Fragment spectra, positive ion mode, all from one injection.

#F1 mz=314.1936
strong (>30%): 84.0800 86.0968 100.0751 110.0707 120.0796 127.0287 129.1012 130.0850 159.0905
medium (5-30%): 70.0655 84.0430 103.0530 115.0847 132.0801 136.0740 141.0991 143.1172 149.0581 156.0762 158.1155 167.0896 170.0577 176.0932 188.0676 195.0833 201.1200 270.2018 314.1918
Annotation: Fragments with one fitting formula: 159.0905 C10H11N2+, 132.0801 C9H10N+, 110.0707 C5H8N3+, 86.0968 C5H12N+, 84.0800 C5H10N+, 70.0655 C4H8N+. Often a marker: 159.0905 (tryptophan immonium), 110.0707 (histidine immonium), 86.0968 (leucine or isoleucine immonium); isomers are possible. RT 240 s.

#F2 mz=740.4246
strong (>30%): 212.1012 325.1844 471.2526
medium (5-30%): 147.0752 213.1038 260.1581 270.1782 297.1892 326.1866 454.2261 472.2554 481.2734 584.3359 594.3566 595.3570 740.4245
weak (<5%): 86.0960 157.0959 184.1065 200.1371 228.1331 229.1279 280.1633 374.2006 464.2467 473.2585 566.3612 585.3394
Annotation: Likely formula C33H57N9O10 ([M+H]+, ion C33H58N9O10+). Class: Polypeptides. RT 233 s.
Annotated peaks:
147.0752 = C5H11N2O3+
157.0959 = C7H13N2O2+
212.1012 = C7H12N6O2+•
270.1782 = C9H20N9O+
297.1892 = C13H29O7+
325.1844 = C14H29O8+
740.4245 = precursor

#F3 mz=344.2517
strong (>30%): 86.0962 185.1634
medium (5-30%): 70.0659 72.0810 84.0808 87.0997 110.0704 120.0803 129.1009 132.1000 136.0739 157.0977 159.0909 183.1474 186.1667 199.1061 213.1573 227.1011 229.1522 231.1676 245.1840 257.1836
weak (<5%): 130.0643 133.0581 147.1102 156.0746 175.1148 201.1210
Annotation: Likely formula C17H33N3O4 ([M+H]+, ion C17H34N3O4+). A better scan would help confirm this. RT 220 s.
Annotated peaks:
70.0659 = C4H8N+
72.0810 = C4H10N+
84.0808 = C5H10N+
86.0962 = C5H12N+
110.0704 = C5H8N3+
157.0977 = C7H13N2O2+
159.0909 = C10H11N2+
185.1634 = C10H21N2O+
245.1840 = C12H25N2O3+

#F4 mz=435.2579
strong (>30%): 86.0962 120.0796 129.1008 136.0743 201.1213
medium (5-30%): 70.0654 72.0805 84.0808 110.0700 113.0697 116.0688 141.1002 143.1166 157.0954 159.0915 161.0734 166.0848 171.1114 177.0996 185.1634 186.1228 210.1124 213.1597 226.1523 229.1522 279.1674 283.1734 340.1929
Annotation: Fragments with one fitting formula: 159.0915 C10H11N2+, 86.0962 C5H12N+, 84.0808 C5H10N+, 72.0805 C4H10N+, 70.0654 C4H8N+. Often a marker: 86.0962 (leucine or isoleucine immonium); isomers are possible. RT 241 s.

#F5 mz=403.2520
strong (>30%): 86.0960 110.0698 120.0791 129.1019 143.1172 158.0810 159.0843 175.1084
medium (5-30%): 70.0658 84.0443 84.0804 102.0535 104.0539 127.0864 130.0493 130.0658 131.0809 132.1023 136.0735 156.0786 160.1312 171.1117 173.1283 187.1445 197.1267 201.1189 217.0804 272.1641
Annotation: Tentative composition C18H35N4O6+. A better scan would help confirm this. RT 219 s.
Annotated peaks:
70.0658 = C4H8N+
84.0443 = C4H6NO+
84.0804 = C5H10N+
86.0960 = C5H12N+
127.0864 = C6H11N2O+
130.0493 = C5H8NO3+
131.0809 = C5H11N2O2+
132.1023 = C6H14NO2+
143.1172 = C7H15N2O+
158.0810 = C7H12NO3+
171.1117 = C8H15N2O2+
173.1283 = C8H17N2O2+
187.1445 = C9H19N2O2+
217.0804 = C8H13N2O5+
272.1641 = C17H22NO2+

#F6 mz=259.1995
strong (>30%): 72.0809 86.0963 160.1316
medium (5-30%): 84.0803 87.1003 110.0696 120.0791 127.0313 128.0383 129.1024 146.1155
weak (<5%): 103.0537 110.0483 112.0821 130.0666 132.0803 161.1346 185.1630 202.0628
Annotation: Fragments with one fitting formula: 86.0963 C5H12N+, 84.0803 C5H10N+. Often a marker: 86.0963 (leucine or isoleucine immonium); isomers are possible. RT 235 s.

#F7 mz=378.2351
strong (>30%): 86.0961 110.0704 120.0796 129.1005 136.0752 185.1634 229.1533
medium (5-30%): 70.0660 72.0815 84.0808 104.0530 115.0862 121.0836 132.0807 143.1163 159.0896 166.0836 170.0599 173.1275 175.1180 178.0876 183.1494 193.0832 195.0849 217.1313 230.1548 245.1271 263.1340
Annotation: Fragments with one fitting formula: 136.0752 C8H10NO+, 132.0807 C9H10N+, 115.0862 C5H11N2O+, 110.0704 C5H8N3+, 86.0961 C5H12N+, 84.0808 C5H10N+. Often a marker: 136.0752 (tyrosine immonium), 110.0704 (histidine immonium), 86.0961 (leucine or isoleucine immonium); isomers are possible. RT 237 s.

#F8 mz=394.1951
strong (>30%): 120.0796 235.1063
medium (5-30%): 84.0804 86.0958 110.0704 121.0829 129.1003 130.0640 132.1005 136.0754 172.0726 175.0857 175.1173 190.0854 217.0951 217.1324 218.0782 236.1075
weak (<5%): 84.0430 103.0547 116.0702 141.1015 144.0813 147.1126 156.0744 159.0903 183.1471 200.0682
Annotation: Likely formula C19H27N3O6 ([M+H]+, ion C19H28N3O6+). Class: Polypeptides. RT 229 s.
Annotated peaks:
84.0804 = C5H10N+
86.0958 = C5H12N+
110.0704 = C5H8N3+
130.0640 = C9H8N+
136.0754 = C8H10NO+
144.0813 = C10H10N+
159.0903 = C10H11N2+
175.0857 = C10H11N2O+
190.0854 = C11H12NO2+
217.1324 = C13H17N2O+
235.1063 = C12H15N2O3+
Candidates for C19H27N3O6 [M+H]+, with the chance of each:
Asp-Phe-Ile, CCC(C)C(NC(=O)C(Cc1ccccc1)NC(=O)C(N)CC(=O)O)C(=O)O (8%)
Asp-Phe-Leu, CC(C)CC(NC(=O)C(Cc1ccccc1)NC(=O)C(N)CC(=O)O)C(=O)O (6%)
something else (86%)

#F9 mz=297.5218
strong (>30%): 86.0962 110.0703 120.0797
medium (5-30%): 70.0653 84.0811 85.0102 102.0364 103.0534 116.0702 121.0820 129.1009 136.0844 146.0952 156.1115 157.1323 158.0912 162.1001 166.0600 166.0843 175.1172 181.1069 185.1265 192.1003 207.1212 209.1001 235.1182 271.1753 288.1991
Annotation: Fragments with one fitting formula: 86.0962 C5H12N+, 84.0811 C5H10N+, 70.0653 C4H8N+. Often a marker: 86.0962 (leucine or isoleucine immonium); isomers are possible. RT 233 s.

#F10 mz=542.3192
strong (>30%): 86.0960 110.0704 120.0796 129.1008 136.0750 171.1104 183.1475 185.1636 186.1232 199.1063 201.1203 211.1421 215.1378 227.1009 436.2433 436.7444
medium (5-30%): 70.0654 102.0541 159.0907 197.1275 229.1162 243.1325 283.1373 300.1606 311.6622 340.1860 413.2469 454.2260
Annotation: Fragments with one fitting formula: 159.0907 C10H11N2+, 110.0704 C5H8N3+, 102.0541 C4H8NO2+, 86.0960 C5H12N+, 70.0654 C4H8N+. Often a marker: 159.0907 (tryptophan immonium), 110.0704 (histidine immonium), 86.0960 (leucine or isoleucine immonium); isomers are possible. RT 238 s.

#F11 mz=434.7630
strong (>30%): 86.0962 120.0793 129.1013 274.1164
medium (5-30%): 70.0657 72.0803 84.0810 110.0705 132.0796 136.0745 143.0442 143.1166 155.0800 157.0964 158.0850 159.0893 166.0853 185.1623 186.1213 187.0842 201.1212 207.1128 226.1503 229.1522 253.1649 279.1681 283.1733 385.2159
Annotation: Fragments with one fitting formula: 143.0442 C5H7N2O3+, 132.0796 C9H10N+, 110.0705 C5H8N3+, 86.0962 C5H12N+, 84.0810 C5H10N+, 72.0803 C4H10N+, 70.0657 C4H8N+. Often a marker: 110.0705 (histidine immonium), 86.0962 (leucine or isoleucine immonium); isomers are possible. RT 240 s.

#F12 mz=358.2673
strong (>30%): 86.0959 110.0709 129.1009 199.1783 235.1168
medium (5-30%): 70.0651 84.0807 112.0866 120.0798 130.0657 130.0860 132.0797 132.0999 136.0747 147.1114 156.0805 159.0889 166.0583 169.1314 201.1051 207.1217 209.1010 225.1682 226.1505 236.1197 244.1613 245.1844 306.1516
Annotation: Likely formula C18H35N3O4 ([M+H]+, ion C18H36N3O4+). A better scan would help confirm this. RT 237 s.
Annotated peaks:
70.0651 = C4H8N+
84.0807 = C5H10N+
86.0959 = C5H12N+
110.0709 = C5H8N3+
112.0866 = C5H10N3+
130.0657 = C9H8N+
130.0860 = C6H12NO2+
132.0797 = C9H10N+
136.0747 = C8H10NO+
147.1114 = C6H15N2O2+
156.0805 = C11H10N+
245.1844 = C12H25N2O3+
Candidates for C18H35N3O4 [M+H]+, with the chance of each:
Leu-leu-leu, CC(C)CC(N)C(=O)NC(CC(C)C)C(=O)NC(CC(C)C)C(=O)O (10%)
Ile-Ile-Ile, CCC(C)C(N)C(=O)NC(C(=O)NC(C(=O)O)C(C)CC)C(C)CC (3%)
something else (87%)

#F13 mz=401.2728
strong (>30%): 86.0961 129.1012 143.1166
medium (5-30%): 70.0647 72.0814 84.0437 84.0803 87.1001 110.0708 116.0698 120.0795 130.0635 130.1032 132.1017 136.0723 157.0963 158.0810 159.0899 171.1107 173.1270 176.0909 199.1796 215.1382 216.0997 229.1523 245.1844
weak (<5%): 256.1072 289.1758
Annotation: Likely formula C19H36N4O5 ([M+H]+, ion C19H37N4O5+). RT 228 s.
Annotated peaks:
70.0647 = C4H8N+
72.0814 = C4H10N+
84.0437 = C4H6NO+
84.0803 = C5H10N+
86.0961 = C5H12N+
110.0708 = C5H8N3+
116.0698 = C5H10NO2+
132.1017 = C6H14NO2+
143.1166 = C7H15N2O+
157.0963 = C7H13N2O2+
158.0810 = C7H12NO3+
173.1270 = C8H17N2O2+
176.0909 = C7H14NO4+
199.1796 = C11H23N2O+
215.1382 = C10H19N2O3+
245.1844 = C12H25N2O3+
289.1758 = C13H25N2O5+

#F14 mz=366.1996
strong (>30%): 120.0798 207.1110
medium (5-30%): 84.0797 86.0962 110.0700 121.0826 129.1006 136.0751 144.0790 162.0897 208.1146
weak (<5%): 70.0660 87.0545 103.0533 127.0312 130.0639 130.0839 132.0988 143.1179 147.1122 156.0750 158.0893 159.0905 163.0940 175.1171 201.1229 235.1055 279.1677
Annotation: Tentative composition C18H28N3O5+. A better scan would help confirm this. RT 224 s.

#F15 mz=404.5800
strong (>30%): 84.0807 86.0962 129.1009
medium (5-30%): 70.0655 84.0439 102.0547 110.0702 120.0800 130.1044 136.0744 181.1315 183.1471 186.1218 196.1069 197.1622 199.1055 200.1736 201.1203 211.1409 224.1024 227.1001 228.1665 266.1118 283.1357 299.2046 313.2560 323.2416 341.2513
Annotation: Fragments with one fitting formula: 110.0702 C5H8N3+, 102.0547 C4H8NO2+, 86.0962 C5H12N+, 84.0807 C5H10N+, 84.0439 C4H6NO+, 70.0655 C4H8N+. Often a marker: 110.0702 (histidine immonium), 86.0962 (leucine or isoleucine immonium), 84.0807 (lysine or pipecolate immonium); isomers are possible. RT 238 s.

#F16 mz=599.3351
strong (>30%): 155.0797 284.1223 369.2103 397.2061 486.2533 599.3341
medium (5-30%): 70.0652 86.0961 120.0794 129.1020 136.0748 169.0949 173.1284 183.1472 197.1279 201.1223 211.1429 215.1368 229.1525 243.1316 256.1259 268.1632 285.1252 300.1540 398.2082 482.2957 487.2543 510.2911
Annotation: Fragments with one fitting formula: 86.0961 C5H12N+, 70.0652 C4H8N+. Often a marker: 86.0961 (leucine or isoleucine immonium); isomers are possible. RT 214 s.

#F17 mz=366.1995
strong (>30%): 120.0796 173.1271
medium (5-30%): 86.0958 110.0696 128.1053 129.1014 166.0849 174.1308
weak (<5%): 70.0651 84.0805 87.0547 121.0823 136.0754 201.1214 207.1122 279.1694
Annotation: [M+H]+ of C18H27N3O5; a weak lead is Ser-Leu-Phe, CC(C)CC(NC(=O)C(N)CO)C(=O)NC(Cc1ccccc1)C(=O)O or something close to it. Class: Polypeptides. RT 226 s.
Annotated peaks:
86.0958 = C5H12N+
166.0849 = C9H12NO2+
173.1271 = C8H17N2O2+
Candidates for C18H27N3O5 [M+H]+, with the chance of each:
Ser-Leu-Phe, CC(C)CC(NC(=O)C(N)CO)C(=O)NC(Cc1ccccc1)C(=O)O (26%)
Ser-Ile-Phe, CCC(C)C(NC(=O)C(N)CO)C(=O)NC(Cc1ccccc1)C(=O)O (7%)
something else (67%)

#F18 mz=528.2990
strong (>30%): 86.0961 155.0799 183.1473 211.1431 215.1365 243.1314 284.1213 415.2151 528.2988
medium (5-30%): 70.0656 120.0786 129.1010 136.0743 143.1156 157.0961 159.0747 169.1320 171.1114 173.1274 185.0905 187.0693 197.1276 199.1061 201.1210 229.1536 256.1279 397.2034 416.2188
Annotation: Fragments with one fitting formula: 86.0961 C5H12N+, 70.0656 C4H8N+. Often a marker: 86.0961 (leucine or isoleucine immonium), 70.0656 (proline immonium); isomers are possible. RT 220 s.

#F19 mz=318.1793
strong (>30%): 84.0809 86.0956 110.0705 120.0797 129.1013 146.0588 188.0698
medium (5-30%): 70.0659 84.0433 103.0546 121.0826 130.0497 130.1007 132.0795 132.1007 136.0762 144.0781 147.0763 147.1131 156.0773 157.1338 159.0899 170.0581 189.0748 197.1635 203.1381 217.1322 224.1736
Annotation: [M+H]+ of C17H23N3O3; a weak lead is H-ile-trp-oh, CCC(C)C(N)C(=O)NC(Cc1c[nH]c2ccccc12)C(=O)O or something close to it. Class: Carboxylic acids and derivatives. RT 215 s.
Annotated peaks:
70.0659 = C4H8N+
84.0433 = C4H6NO+
84.0809 = C5H10N+
86.0956 = C5H12N+
103.0546 = C8H7+
110.0705 = C5H8N3+
130.0497 = C5H8NO3+
132.0795 = C9H10N+
132.1007 = C6H14NO2+
136.0762 = C8H10NO+
146.0588 = C9H8NO+
147.0763 = C5H11N2O3+
147.1131 = C6H15N2O2+
157.1338 = C8H17N2O+
188.0698 = C11H10NO2+
197.1635 = C11H21N2O+
203.1381 = C9H19N2O3+
217.1322 = C13H17N2O+
Candidates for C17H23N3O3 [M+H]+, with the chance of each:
H-ile-trp-oh, CCC(C)C(N)C(=O)NC(Cc1c[nH]c2ccccc12)C(=O)O (26%)
Leu-Trp, CC(C)CC(N)C(=O)NC(Cc1c[nH]c2ccccc12)C(=O)O (12%)
something else (62%)

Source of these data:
Source given for the study: food metagenome
Mass spectrometer: maXis
Method: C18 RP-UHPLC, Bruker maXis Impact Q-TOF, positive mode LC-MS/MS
Material: food and beverage
Extract: ethanol
Study: Global Foodomics dataset 3500
